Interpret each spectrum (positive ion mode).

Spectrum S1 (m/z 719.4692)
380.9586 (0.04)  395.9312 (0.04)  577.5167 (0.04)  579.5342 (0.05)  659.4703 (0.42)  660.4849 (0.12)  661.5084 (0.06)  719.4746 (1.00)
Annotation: Tentative composition C36H72KO11+. Another ion of the same compound would help confirm this. Elutes at 556 s.

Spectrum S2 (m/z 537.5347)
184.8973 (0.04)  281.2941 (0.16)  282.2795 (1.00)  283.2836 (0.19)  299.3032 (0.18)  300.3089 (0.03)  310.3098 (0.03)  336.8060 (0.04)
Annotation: Tentatively N-[2-(hexadecanoylamino)ethyl]hexadecanamide, CCCCCCCCCCCCCCCC(=O)NCCNC(=O)CCCCCCCCCCCCCCC or a related isomer (C34H68N2O2, [M+H]+). Likely class: Fatty Acyls. Elutes at 604 s.
Peak assignments: m/z 281.2941 C18H37N2+; m/z 282.2795 C18H36NO+; m/z 299.3032 C18H39N2O+
Ranked candidates for C34H68N2O2 [M+H]+: 68% N-[2-(hexadecanoylamino)ethyl]hexadecanamide, CCCCCCCCCCCCCCCC(=O)NCCNC(=O)CCCCCCCCCCCCCCC; 32% something else

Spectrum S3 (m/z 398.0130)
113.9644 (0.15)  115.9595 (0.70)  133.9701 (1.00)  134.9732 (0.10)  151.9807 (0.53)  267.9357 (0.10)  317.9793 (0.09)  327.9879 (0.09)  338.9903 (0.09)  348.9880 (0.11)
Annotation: Reads as inorganic or metal-containing ion. Elutes at 820 s.

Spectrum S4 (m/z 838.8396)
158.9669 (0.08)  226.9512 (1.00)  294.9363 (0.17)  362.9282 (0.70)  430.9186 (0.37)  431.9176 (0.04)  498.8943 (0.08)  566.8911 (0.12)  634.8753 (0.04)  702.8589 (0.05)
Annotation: Likely salt cluster ion: C12H8O20F6Na11+. Elutes at 793 s.

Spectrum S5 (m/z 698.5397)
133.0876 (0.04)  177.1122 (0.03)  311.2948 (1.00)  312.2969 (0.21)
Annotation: Tentatively CCCCCCCCCCCCCCCCCC(=O)OCCOCCOCCOCCOCCOCCOCCOCCOCCO or a related isomer (C36H72O11, [M+NH4]+). Likely class: Fatty Acyls. Elutes at 554 s.
Peak assignments: m/z 133.0876 C6H13O3+; m/z 311.2948 C20H39O2+
Ranked candidates for C36H72O11 [M+NH4]+: 70% CCCCCCCCCCCCCCCCCC(=O)OCCOCCOCCOCCOCCOCCOCCOCCOCCO; 30% something else

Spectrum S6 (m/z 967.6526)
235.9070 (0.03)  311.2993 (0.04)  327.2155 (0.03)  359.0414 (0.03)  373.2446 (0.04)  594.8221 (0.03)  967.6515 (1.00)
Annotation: Tentative composition C48H96NaO17+. Another ion of the same compound would help confirm this. Elutes at 539 s.

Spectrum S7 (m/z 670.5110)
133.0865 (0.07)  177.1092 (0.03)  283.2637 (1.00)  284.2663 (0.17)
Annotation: Likely CCCCCCCCCCCCCCCC(=O)OCCOCCOCCOCCOCCOCCOCCOCCOCCO or a close isomer (C34H68O11, [M+NH4]+). Elutes at 509 s.
Peak assignments: m/z 133.0865 C6H13O3+; m/z 283.2637 C18H35O2+
Ranked candidates for C34H68O11 [M+NH4]+: 71% CCCCCCCCCCCCCCCC(=O)OCCOCCOCCOCCOCCOCCOCCOCCOCCO; 29% something else

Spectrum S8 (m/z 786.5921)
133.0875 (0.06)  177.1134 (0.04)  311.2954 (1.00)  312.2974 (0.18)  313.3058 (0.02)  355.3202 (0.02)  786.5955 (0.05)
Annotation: Tentatively CCCCCCCCCCCCCCCCCC(=O)OCCOCCOCCOCCOCCOCCOCCOCCOCCOCCOCCO or a related isomer (C40H80O13, [M+NH4]+). Elutes at 549 s.
Peak assignments: m/z 133.0875 C6H13O3+; m/z 311.2954 C20H39O2+; m/z 786.5955 precursor
Ranked candidates for C40H80O13 [M+NH4]+: 67% CCCCCCCCCCCCCCCCCC(=O)OCCOCCOCCOCCOCCOCCOCCOCCOCCOCCOCCO; 33% something else

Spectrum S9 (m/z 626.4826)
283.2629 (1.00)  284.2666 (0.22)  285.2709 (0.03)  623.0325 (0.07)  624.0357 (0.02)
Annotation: Tentatively CCCCCCCCCCCCCCCC(=O)OCCOCCOCCOCCOCCOCCOCCOCCO or a related isomer (C32H64O10, [M+NH4]+). Elutes at 513 s.
Peak assignments: m/z 283.2629 C18H35O2+
Ranked candidates for C32H64O10 [M+NH4]+: 70% CCCCCCCCCCCCCCCC(=O)OCCOCCOCCOCCOCCOCCOCCOCCO; 30% something else

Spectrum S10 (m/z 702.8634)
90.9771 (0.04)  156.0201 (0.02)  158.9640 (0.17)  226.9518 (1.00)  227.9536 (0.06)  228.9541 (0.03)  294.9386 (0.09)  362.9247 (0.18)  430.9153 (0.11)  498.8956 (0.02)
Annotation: Likely salt cluster ion: C7H14O21P2Na9+. A better scan would help confirm this. Elutes at 792 s.

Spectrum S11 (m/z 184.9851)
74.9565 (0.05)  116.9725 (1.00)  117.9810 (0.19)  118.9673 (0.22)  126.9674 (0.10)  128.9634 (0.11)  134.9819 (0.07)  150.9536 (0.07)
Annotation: Reads as inorganic or metal-containing ion. Elutes at 706 s.

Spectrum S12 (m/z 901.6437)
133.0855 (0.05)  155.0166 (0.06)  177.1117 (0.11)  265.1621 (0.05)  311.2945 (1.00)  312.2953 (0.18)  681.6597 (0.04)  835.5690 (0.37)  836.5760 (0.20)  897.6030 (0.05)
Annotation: Tentative composition C46H93O16+. Another ion of the same compound would help confirm this. Elutes at 547 s.
Peak assignments: m/z 133.0855 C6H13O3+; m/z 177.1117 C8H17O4+; m/z 265.1621 C12H25O6+; m/z 311.2945 C20H39O2+; m/z 835.5690 C44H83O14+

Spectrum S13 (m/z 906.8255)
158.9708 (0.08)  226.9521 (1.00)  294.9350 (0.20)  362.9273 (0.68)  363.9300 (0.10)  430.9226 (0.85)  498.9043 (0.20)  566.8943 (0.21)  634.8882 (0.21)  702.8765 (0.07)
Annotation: Likely salt cluster ion: C13H13O26Na14+. A better scan would help confirm this. Elutes at 794 s.

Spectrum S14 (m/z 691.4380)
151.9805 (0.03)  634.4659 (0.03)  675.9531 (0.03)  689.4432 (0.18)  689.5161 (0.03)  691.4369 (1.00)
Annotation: Ion formula C34H68KO11+; adduct and structure open. Another ion of the same compound would help confirm this. Elutes at 509 s.

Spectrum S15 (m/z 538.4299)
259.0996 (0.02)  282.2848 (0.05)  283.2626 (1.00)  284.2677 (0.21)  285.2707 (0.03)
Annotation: Likely CCCCCCCCCCCCCCCC(=O)OCCOCCOCCOCCOCCOCCO or a close isomer (C28H56O8, [M+NH4]+). Likely class: Fatty Acyls. Elutes at 518 s.
Peak assignments: m/z 283.2626 C18H35O2+
Ranked candidates for C28H56O8 [M+NH4]+: 77% CCCCCCCCCCCCCCCC(=O)OCCOCCOCCOCCOCCOCCO; 23% something else

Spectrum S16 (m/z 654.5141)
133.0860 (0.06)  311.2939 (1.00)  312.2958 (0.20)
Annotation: Likely CCCCCCCCCCCCCCCCCC(=O)OCCOCCOCCOCCOCCOCCOCCOCCO or a close isomer (C34H68O10, [M+NH4]+). Elutes at 556 s.
Peak assignments: m/z 311.2939 C20H39O2+
Ranked candidates for C34H68O10 [M+NH4]+: 74% CCCCCCCCCCCCCCCCCC(=O)OCCOCCOCCOCCOCCOCCOCCOCCO; 26% something else

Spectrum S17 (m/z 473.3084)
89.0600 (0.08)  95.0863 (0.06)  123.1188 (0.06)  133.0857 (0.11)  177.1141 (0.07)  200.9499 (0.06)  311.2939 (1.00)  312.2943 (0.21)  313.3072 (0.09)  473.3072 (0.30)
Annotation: By mass alone: 95.0863 C7H11+, 89.0600 C4H9O2+. Elutes at 541 s.

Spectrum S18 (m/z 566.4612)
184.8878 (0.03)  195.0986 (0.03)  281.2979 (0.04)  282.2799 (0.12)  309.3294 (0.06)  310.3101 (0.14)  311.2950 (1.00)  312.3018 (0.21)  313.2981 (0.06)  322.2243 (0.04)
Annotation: Likely CCCCCCCCCCCCCCCCCC(=O)OCCOCCOCCOCCOCCOCCO or a close isomer (C30H60O8, [M+NH4]+). Elutes at 561 s.
Peak assignments: m/z 282.2799 C18H36NO+; m/z 310.3101 C20H40NO+; m/z 311.2950 C20H39O2+
Ranked candidates for C30H60O8 [M+NH4]+: 71% CCCCCCCCCCCCCCCCCC(=O)OCCOCCOCCOCCOCCOCCO; 29% something else

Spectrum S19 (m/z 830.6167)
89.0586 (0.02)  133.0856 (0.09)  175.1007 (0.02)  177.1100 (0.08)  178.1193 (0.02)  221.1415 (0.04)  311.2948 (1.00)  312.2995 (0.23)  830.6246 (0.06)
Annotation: Likely CCCCCCCCCCCCCCCCCC(=O)OCCOCCOCCOCCOCCOCCOCCOCCOCCOCCOCCOCCO or a close isomer (C42H84O14, [M+NH4]+). Likely class: Fatty Acyls. Elutes at 548 s.
Peak assignments: m/z 133.0856 C6H13O3+; m/z 177.1100 C8H17O4+; m/z 311.2948 C20H39O2+; m/z 830.6246 precursor
Ranked candidates for C42H84O14 [M+NH4]+: 71% CCCCCCCCCCCCCCCCCC(=O)OCCOCCOCCOCCOCCOCCOCCOCCOCCOCCOCCOCCO; 29% something else

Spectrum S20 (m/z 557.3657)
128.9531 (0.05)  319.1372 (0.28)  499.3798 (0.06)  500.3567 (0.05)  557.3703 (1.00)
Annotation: Tentatively CCCCCCCCCCCCCCCC(=O)OCCOCCOCCOCCOCCOCC(=O)O or a related isomer (C28H54O9, [M+Na]+). A better scan would help confirm this. Elutes at 515 s.
Ranked candidates for C28H54O9 [M+Na]+: 69% CCCCCCCCCCCCCCCC(=O)OCCOCCOCCOCCOCCOCC(=O)O; 31% something else

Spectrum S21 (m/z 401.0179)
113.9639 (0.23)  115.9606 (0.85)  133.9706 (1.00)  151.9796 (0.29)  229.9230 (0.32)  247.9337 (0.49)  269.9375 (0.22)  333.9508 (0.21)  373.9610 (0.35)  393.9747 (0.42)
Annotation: Reads as inorganic or metal-containing ion. A better scan would help confirm this. Elutes at 822 s.

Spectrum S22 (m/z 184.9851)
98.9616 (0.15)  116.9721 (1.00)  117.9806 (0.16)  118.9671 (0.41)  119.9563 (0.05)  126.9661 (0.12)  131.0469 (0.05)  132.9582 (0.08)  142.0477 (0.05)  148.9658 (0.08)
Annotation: Reads as inorganic or metal-containing ion. Elutes at 682 s.

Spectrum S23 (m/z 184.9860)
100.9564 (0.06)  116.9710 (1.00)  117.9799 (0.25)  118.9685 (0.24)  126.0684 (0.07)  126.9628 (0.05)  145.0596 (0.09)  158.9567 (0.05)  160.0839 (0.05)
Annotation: Reads as inorganic or metal-containing ion. Elutes at 671 s.

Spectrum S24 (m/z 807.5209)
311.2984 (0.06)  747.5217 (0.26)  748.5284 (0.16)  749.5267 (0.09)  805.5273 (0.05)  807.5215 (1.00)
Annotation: Ion formula C40H80KO13+; adduct and structure open. Another ion of the same compound would help confirm this. Elutes at 550 s.

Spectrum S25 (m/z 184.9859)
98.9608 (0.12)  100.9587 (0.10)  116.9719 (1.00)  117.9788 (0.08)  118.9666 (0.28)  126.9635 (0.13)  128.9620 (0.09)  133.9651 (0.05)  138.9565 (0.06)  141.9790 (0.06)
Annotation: Reads as inorganic or metal-containing ion. Elutes at 692 s.

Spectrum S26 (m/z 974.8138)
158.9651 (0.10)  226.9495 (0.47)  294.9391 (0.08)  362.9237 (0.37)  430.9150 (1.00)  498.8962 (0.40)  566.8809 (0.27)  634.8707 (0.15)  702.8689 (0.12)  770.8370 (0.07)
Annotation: Likely salt cluster ion: C14H14O28Na15+. Elutes at 794 s.

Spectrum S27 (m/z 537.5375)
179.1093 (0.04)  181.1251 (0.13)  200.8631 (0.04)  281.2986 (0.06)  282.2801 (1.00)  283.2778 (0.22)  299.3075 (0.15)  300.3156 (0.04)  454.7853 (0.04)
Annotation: Tentatively N-[2-(hexadecanoylamino)ethyl]hexadecanamide, CCCCCCCCCCCCCCCC(=O)NCCNC(=O)CCCCCCCCCCCCCCC or a related isomer (C34H68N2O2, [M+H]+). A better scan would help confirm this. Elutes at 567 s.
Peak assignments: m/z 282.2801 C18H36NO+; m/z 299.3075 C18H39N2O+
Ranked candidates for C34H68N2O2 [M+H]+: 70% N-[2-(hexadecanoylamino)ethyl]hexadecanamide, CCCCCCCCCCCCCCCC(=O)NCCNC(=O)CCCCCCCCCCCCCCC; 30% something else

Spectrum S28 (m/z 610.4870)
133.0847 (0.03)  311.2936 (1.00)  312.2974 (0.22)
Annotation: Tentatively CCCCCCCCCCCCCCCCCC(=O)OCCOCCOCCOCCOCCOCCOCCO or a related isomer (C32H64O9, [M+NH4]+). Likely class: Fatty Acyls. Elutes at 558 s.
Peak assignments: m/z 311.2936 C20H39O2+
Ranked candidates for C32H64O9 [M+NH4]+: 58% CCCCCCCCCCCCCCCCCC(=O)OCCOCCOCCOCCOCCOCCOCCO; 42% something else

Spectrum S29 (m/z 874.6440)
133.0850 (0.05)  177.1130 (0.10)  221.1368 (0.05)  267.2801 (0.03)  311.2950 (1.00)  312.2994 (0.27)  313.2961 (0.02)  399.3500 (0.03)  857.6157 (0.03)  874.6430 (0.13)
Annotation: Ion C44H92NO15+, likely [M+NH4]+ of C44H88O15; structure open. A better scan would help confirm this. Elutes at 546 s.
Peak assignments: m/z 133.0850 C6H13O3+; m/z 177.1130 C8H17O4+; m/z 221.1368 C10H21O5+; m/z 311.2950 C20H39O2+; m/z 874.6430 precursor
Ranked candidates for C44H88O15 [M+NH4]+: 16% CCCCCCCCCCCCCCCCCC(=O)OCCOCCOCCOCCOCCOCCOCCOCCOCCOCCOCCOCCOCCO (in silico); 84% something else

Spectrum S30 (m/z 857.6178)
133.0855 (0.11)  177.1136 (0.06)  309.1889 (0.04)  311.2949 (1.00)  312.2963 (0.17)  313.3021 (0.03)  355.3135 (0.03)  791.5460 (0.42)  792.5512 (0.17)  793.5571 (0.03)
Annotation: Tentative composition C44H89O15+. A better scan would help confirm this. Elutes at 550 s.
Peak assignments: m/z 133.0855 C6H13O3+; m/z 177.1136 C8H17O4+; m/z 309.1889 C14H29O7+; m/z 311.2949 C20H39O2+; m/z 791.5460 C42H79O13+
Ranked candidates for C44H88O15 [M+H]+: 12% CCCCCCCCCCCCCCCCCC(=O)OCCOCCOCCOCCOCCOCCOCCOCCOCCOCCOCCOCCOCCO (in silico); 88% something else

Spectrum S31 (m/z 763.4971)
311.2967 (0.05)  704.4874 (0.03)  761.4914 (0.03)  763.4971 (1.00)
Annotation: Tentatively CCCCCCCCCCCCCCCCCC(=O)OCCOCCOCCOCCOCCOCCOCCOCCOCCOCCO or a related isomer (C38H76O12, [M+K]+). Likely class: Fatty Acyls. Another ion of the same compound would help confirm this. Elutes at 552 s.
Peak assignments: m/z 311.2967 C20H39O2+

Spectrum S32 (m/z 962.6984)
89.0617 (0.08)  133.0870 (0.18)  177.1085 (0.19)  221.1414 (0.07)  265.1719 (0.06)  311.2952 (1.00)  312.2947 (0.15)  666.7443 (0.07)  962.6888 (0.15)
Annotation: Ion C48H100NO17+, likely [M+NH4]+ of C48H96O17; structure open. Elutes at 542 s.
Peak assignments: m/z 133.0870 C6H13O3+; m/z 311.2952 C20H39O2+; m/z 962.6888 precursor
Ranked candidates for C48H96O17 [M+NH4]+: 16% CCCCCCCCCCCCCCCCCC(=O)OCCOCCOCCOCCOCCOCCOCCOCCOCCOCCOCCOCCOCCOCCOCCO (in silico); 84% something else

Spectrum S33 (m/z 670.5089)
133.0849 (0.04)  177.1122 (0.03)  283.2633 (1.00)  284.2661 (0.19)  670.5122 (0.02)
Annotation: Likely CCCCCCCCCCCCCCCC(=O)OCCOCCOCCOCCOCCOCCOCCOCCOCCO or a close isomer (C34H68O11, [M+NH4]+). Elutes at 509 s.
Peak assignments: m/z 283.2633 C18H35O2+; m/z 670.5122 precursor
Ranked candidates for C34H68O11 [M+NH4]+: 71% CCCCCCCCCCCCCCCC(=O)OCCOCCOCCOCCOCCOCCOCCOCCOCCO; 29% something else

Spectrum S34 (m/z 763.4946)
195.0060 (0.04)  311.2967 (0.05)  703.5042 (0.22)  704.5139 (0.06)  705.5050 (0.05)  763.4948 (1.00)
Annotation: Tentative composition C38H76KO12+. Another ion of the same compound would help confirm this. Elutes at 553 s.

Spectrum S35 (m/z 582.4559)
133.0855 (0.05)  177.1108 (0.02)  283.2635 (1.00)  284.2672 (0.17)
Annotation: Likely CCCCCCCCCCCCCCCC(=O)OCCOCCOCCOCCOCCOCCOCCO or a close isomer (C30H60O9, [M+NH4]+). Likely class: Fatty Acyls. Elutes at 514 s.
Peak assignments: m/z 133.0855 C6H13O3+; m/z 283.2635 C18H35O2+
Ranked candidates for C30H60O9 [M+NH4]+: 74% CCCCCCCCCCCCCCCC(=O)OCCOCCOCCOCCOCCOCCOCCO; 26% something else

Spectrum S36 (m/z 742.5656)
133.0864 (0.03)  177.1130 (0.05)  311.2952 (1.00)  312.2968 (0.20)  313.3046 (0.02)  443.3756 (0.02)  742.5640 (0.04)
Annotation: Tentatively CCCCCCCCCCCCCCCCCC(=O)OCCOCCOCCOCCOCCOCCOCCOCCOCCOCCO or a related isomer (C38H76O12, [M+NH4]+). Likely class: Fatty Acyls. Elutes at 551 s.
Peak assignments: m/z 177.1130 C8H17O4+; m/z 311.2952 C20H39O2+; m/z 742.5640 precursor
Ranked candidates for C38H76O12 [M+NH4]+: 69% CCCCCCCCCCCCCCCCCC(=O)OCCOCCOCCOCCOCCOCCOCCOCCOCCOCCO; 31% something else

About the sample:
Mass spectrometer: maXis
Time: 0 h
Setting: bioreactor
Treatment: Phenalanocholic acid
Project: Bile Acid Bioreactor Samples
Repository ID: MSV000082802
